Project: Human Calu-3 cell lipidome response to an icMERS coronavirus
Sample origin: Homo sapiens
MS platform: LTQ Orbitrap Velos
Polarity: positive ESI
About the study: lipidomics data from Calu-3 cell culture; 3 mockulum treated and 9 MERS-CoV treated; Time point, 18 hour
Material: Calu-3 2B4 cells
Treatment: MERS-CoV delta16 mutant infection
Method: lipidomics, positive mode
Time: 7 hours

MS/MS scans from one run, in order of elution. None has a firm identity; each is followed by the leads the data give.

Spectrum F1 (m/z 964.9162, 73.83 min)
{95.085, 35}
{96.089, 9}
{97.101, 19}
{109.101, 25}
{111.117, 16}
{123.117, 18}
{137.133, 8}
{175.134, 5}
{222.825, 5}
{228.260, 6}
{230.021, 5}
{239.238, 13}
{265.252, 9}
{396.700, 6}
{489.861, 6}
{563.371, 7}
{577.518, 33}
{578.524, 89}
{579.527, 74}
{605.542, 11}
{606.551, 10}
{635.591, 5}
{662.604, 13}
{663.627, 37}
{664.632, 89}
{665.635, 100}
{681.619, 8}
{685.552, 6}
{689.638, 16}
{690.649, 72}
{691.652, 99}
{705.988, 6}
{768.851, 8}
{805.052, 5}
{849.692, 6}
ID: Fragments with one fitting formula: 137.133 C10H17+, 123.117 C9H15+, 111.117 C8H15+, 109.101 C8H13+, 97.101 C7H13+, 95.085 C7H11+.

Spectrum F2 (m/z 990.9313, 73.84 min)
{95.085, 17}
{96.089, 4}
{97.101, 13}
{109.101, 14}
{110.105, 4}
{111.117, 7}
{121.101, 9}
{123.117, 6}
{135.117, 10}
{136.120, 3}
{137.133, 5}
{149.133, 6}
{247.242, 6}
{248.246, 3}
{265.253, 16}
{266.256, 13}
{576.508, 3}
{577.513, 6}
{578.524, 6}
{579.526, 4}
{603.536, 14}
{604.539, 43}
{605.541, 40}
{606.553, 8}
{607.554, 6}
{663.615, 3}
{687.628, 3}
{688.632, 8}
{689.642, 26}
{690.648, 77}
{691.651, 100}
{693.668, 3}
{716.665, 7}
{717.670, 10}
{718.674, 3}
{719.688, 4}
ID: Fragments with one fitting formula: 149.133 C11H17+, 137.133 C10H17+, 135.117 C10H15+, 123.117 C9H15+, 121.101 C9H13+, 111.117 C8H15+, 109.101 C8H13+, 97.101 C7H13+, 95.085 C7H11+.

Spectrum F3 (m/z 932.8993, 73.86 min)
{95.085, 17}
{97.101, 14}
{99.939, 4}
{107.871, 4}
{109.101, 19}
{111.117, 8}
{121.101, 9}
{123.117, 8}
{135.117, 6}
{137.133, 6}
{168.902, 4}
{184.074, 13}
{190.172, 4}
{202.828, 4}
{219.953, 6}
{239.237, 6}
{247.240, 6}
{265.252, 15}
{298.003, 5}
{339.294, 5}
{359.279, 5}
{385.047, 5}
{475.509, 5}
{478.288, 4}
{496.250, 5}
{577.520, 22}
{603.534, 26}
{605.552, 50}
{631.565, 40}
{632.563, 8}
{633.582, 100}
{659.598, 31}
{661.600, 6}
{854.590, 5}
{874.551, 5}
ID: Tentative composition C60H118NO5+.
Peak formulas, by exact mass: 95.085 = C7H11+ | 97.101 = C7H13+ | 109.101 = C8H13+ | 111.117 = C8H15+ | 121.101 = C9H13+ | 123.117 = C9H15+ | 135.117 = C10H15+ | 137.133 = C10H17+ | 184.074 = C9H12O4+• | 239.237 = C16H31O+ | 265.252 = C18H33O+ | 359.279 = C20H39O5+ | 577.520 = C37H69O4+ | 605.552 = C39H73O4+ | 633.582 = C41H77O4+

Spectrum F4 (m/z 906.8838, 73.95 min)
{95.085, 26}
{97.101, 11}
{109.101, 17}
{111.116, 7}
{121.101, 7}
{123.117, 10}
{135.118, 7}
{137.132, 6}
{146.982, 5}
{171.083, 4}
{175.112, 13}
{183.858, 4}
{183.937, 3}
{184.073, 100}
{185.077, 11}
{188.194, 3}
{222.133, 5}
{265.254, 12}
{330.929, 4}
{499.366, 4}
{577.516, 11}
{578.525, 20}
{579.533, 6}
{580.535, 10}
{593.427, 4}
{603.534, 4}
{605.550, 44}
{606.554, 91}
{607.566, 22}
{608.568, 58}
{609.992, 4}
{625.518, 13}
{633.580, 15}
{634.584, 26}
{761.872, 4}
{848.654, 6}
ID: Fragments with one fitting formula: 137.132 C10H17+, 123.117 C9H15+, 121.101 C9H13+, 111.116 C8H15+, 109.101 C8H13+, 97.101 C7H13+, 95.085 C7H11+.

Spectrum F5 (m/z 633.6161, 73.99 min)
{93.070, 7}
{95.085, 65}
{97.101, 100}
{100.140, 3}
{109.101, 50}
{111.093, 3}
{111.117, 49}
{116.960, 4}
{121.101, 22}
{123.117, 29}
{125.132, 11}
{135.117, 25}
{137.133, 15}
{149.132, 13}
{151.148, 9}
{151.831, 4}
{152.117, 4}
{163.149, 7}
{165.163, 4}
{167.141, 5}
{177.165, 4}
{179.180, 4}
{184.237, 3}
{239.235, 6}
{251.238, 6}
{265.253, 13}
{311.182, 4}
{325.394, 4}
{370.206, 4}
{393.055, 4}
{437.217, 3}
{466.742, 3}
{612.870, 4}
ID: Ranked ion formulas (unconfirmed): C42H81O3+ (89% of fragment height). If right, neutral C42H80O3, [M+H]+. Assuming C42H81O3+: peaks explained: 265.253 C18H33O+, 251.238 C17H31O+, 165.163 C12H21+, 163.149 C12H19+, 151.148 C11H19+, 149.132 C11H17+, 137.133 C10H17+, 135.117 C10H15+, 125.132 C9H17+, 123.117 C9H15+, 121.101 C9H13+, 111.117 C8H15+, 109.101 C8H13+, 97.101 C7H13+, 95.085 C7H11+, 93.070 C7H9+.

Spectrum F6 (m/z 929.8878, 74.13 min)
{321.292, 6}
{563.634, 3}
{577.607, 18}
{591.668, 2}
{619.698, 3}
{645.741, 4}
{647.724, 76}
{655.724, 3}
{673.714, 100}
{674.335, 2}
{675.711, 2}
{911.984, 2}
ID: Tentative composition C61H117O5+. This scan alone may not settle the call.

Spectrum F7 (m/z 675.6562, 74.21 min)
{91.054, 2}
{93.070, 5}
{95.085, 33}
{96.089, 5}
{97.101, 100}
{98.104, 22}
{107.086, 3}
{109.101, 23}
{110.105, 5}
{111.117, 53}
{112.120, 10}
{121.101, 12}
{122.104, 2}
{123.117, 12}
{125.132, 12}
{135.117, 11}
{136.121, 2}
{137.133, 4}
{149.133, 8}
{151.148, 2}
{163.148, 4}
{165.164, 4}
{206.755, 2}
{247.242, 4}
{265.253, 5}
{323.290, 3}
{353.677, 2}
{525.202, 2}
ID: Fragments with one fitting formula: 149.133 C11H17+, 135.117 C10H15+, 125.132 C9H17+, 123.117 C9H15+, 121.101 C9H13+, 111.117 C8H15+, 109.101 C8H13+, 97.101 C7H13+, 95.085 C7H11+.

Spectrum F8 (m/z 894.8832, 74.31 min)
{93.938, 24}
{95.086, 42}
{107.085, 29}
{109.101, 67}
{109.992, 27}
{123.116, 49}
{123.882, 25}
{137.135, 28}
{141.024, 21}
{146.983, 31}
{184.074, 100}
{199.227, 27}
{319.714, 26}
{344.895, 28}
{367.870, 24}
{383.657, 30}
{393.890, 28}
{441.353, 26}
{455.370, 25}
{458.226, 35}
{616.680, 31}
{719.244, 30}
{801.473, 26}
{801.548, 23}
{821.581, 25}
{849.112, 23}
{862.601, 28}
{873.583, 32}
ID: Fragments with one fitting formula: 109.101 C8H13+, 95.086 C7H11+.
